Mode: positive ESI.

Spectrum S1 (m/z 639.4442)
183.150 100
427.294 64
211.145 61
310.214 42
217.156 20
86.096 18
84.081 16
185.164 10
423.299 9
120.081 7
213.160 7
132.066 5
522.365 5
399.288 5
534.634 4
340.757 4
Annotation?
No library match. Formula: undetermined. Small ions: 132.066 C5H10NO3+, 120.081 C8H10N+, 86.096 C5H12N+, 84.081 C5H10N+. RT = 321 s

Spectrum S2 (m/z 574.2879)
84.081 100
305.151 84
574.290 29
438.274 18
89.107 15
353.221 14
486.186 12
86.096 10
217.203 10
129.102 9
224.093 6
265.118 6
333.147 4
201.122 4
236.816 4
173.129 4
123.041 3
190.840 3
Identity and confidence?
Best ion formula, uncertain: C28H40N5O8+. RT = 314 s.
Assigned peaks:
  84.081: C5H10N+
  86.096: C5H12N+
  89.107: C4H13N2+
  129.102: C6H13N2O+
  217.203: C10H25N4O+
  224.093: C12H10N5+
  265.118: C13H17N2O4+
  305.151: C19H19N3O+•
  438.274: C26H36N3O3+ (loss of C2H4N2O5)
  486.186: C24H28N3O8+ (loss of C4H12N2)
  574.290: C28H40N5O8+ (precursor)

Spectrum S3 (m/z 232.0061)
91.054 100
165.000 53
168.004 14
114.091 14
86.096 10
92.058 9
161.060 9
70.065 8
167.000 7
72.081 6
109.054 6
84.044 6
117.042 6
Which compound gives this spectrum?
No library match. Formula: undetermined. RT = 307 s

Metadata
Source: Burkholderia
MS platform: Orbitrap ID-X
Sample: extract: methanol pellet extraction; method: Orbitrap ID-X LC-MS/MS; medium: 2S4G
Data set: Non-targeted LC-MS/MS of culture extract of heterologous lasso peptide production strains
